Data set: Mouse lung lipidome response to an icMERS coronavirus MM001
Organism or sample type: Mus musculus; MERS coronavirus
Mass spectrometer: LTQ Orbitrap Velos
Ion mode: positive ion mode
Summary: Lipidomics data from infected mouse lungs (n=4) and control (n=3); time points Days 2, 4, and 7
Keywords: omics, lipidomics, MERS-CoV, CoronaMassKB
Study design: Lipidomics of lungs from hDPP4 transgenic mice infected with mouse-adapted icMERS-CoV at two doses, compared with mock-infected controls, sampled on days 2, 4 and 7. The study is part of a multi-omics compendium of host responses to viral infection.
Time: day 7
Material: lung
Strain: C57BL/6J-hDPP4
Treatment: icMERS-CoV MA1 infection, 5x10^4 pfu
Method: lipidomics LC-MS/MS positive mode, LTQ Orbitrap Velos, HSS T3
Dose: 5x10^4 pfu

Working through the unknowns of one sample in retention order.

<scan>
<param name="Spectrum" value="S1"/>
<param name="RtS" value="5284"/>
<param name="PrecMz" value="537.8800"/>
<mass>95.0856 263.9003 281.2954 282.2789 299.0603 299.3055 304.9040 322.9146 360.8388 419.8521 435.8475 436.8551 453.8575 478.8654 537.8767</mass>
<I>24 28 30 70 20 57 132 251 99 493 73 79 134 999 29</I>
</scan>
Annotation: Likely inorganic or metal-containing ion. Estimated probability 0.80.

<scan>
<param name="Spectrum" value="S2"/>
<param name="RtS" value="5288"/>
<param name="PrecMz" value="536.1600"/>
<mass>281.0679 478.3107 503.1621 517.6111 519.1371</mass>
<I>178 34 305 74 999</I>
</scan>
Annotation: Formula candidates: C21H30NO15+, score 0.50; C34H22N3O4+, score 0.11. Top candidate: [M+NH4]+ of C21H26O15.

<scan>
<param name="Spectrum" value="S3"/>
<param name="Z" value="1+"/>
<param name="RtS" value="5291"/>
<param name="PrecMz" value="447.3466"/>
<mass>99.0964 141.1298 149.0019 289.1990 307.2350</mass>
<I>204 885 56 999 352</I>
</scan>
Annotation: Best ion formula, uncertain: C28H47O4+. Some main peaks are unassigned, so the spectrum may be mixed.

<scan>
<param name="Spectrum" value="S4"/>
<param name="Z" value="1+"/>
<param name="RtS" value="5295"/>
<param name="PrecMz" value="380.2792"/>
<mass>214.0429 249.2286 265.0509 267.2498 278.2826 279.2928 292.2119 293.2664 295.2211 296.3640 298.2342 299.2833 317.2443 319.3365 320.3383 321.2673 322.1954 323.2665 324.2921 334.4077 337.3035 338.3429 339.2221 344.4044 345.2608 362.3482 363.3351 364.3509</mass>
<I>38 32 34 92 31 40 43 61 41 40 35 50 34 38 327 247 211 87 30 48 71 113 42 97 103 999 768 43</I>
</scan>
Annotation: Best ion formula, uncertain: C22H38NO4+. A better scan would help confirm this. Some main peaks are unassigned, so the spectrum may be mixed.

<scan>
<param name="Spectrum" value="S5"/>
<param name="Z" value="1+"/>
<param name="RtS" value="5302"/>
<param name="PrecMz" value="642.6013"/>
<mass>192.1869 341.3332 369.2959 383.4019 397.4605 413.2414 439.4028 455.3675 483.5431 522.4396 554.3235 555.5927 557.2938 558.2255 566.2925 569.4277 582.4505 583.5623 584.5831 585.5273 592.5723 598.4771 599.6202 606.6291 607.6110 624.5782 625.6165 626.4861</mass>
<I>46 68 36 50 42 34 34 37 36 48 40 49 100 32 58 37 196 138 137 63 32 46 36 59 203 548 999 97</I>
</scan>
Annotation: Best ion formula, uncertain: C39H80NO5+.

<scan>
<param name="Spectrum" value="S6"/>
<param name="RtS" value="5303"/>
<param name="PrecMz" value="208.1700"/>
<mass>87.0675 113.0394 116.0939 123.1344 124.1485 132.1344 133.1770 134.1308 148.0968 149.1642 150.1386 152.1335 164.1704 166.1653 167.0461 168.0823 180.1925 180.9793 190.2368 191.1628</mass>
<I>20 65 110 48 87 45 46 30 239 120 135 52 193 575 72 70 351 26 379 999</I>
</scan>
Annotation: Unknown.

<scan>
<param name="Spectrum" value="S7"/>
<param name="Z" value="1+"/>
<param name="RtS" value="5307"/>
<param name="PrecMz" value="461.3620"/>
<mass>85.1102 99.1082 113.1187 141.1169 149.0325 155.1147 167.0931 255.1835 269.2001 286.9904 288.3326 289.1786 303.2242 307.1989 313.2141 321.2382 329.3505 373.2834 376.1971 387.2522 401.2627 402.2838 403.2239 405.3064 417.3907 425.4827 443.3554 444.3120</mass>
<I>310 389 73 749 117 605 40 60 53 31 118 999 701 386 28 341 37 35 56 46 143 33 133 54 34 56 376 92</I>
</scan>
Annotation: Best ion formula, uncertain: C29H49O4+. Some main peaks are unassigned, so the spectrum may be mixed.

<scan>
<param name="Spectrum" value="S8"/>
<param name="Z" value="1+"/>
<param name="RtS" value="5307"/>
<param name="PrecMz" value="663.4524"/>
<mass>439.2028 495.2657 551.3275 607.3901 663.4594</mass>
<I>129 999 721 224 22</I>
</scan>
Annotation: Likely Tris(2,4-di-tert-butylphenyl)phosphate, CC(C)(C)c1ccc(OP(=O)(Oc2ccc(C(C)(C)C)cc2C(C)(C)C)Oc2ccc(C(C)(C)C)cc2C(C)(C)C)c(C(C)(C)C)c1 (C42H63O4P, [M+H]+). Class: Organic phosphoric acids and derivatives. Estimated probability 0.80.
Possible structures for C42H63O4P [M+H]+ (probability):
80% Tris(2,4-di-tert-butylphenyl)phosphate, CC(C)(C)c1ccc(OP(=O)(Oc2ccc(C(C)(C)C)cc2C(C)(C)C)Oc2ccc(C(C)(C)C)cc2C(C)(C)C)c(C(C)(C)C)c1
4% tris(3,5-ditert-butylphenyl) phosphate, CC(C)(C)c1cc(OP(=O)(Oc2cc(C(C)(C)C)cc(C(C)(C)C)c2)Oc2cc(C(C)(C)C)cc(C(C)(C)C)c2)cc(C(C)(C)C)c1
16% not listed
Assigned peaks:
m/z 663.4594 C42H64O4P+ (precursor)
m/z 607.3901 C38H56O4P+
m/z 551.3275 C34H48O4P+
m/z 495.2657 C30H40O4P+
m/z 439.2028 C26H32O4P+

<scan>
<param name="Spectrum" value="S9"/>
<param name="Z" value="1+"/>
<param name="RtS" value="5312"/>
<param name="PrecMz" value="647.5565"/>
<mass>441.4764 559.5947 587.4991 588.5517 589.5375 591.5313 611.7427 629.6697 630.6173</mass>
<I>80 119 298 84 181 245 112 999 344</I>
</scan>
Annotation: Composition C39H76NaO5+; not identified further. A better scan would help confirm this.

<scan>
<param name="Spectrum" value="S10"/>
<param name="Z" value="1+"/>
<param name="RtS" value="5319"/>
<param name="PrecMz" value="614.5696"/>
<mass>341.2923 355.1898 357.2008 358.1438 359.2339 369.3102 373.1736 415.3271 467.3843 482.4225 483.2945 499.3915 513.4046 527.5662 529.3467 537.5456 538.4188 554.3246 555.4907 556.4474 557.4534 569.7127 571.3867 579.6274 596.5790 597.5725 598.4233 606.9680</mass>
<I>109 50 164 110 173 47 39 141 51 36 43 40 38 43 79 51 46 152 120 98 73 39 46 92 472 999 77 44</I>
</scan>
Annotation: Best ion formula, uncertain: C37H76NO5+.

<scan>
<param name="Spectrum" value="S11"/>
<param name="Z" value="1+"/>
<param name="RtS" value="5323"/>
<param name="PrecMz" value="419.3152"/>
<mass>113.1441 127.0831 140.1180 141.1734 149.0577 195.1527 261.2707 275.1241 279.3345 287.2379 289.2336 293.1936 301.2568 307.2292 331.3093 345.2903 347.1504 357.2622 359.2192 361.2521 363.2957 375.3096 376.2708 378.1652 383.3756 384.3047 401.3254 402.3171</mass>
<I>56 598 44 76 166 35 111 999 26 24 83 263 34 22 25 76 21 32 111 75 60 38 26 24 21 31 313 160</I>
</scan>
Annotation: Best ion formula, uncertain: C26H43O4+. A better scan would help confirm this. Some main peaks are unassigned, so the spectrum may be mixed.

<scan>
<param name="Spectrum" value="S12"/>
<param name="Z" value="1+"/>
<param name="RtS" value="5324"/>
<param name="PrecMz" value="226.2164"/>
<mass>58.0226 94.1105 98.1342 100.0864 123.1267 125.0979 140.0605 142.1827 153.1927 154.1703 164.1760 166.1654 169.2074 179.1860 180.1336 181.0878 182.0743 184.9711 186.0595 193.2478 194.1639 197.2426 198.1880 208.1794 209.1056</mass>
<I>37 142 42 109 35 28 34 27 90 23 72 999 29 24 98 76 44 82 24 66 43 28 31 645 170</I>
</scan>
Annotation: Composition C14H28NO+; not identified further. A better scan would help confirm this. Some main peaks are unassigned, so the spectrum may be mixed.

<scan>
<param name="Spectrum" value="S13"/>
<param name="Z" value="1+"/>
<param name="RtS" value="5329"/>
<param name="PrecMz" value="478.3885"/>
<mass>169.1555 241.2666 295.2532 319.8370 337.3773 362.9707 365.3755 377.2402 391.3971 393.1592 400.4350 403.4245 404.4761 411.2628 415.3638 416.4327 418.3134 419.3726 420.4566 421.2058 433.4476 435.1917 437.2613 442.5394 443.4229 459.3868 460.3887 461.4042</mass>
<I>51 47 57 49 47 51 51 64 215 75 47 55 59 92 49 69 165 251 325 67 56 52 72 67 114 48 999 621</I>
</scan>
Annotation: Best ion formula, uncertain: C29H52NO4+.

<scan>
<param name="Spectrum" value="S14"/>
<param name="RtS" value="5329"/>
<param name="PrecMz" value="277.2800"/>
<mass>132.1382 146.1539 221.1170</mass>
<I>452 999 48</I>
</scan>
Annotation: No confident match or formula.

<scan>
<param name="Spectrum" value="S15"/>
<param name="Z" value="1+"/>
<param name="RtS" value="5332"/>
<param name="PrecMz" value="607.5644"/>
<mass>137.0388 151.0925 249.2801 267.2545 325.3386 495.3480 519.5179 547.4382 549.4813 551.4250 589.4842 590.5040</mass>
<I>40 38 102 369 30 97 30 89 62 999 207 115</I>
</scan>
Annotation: Composition C39H75O4+; not identified further. A better scan would help confirm this.
